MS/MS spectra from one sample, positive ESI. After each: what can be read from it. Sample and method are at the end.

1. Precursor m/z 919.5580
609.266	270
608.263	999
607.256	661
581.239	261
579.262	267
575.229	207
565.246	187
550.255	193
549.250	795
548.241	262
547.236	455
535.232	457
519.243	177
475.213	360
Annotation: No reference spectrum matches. No formula scored well. RT = 636 s

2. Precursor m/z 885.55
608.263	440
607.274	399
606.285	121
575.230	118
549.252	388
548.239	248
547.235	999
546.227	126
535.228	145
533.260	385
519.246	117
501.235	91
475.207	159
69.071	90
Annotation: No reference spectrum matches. No formula scored well. Small ions: 69.071 C5H9+. RT = 639 s

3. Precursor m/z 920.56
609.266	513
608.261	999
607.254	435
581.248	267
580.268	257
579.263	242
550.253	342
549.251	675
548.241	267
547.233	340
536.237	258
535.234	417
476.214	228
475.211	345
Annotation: Ion C55H75N4O8+, likely [M+H]+ of C55H74N4O8; structure open. What was isolated is the M+1 isotope of that ion. (p = 0.73). RT = 642 s

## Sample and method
Sample origin: Euphorbiaceae
Acquired on: Q-Exactive Plus
Preparation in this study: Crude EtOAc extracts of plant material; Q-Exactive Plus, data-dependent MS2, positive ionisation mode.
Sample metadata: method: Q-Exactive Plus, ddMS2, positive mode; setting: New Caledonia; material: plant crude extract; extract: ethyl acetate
Dataset: New Caledonian Euphorbiaceae part1
Tags: euphorbiaceae, new-caledonia
Accession: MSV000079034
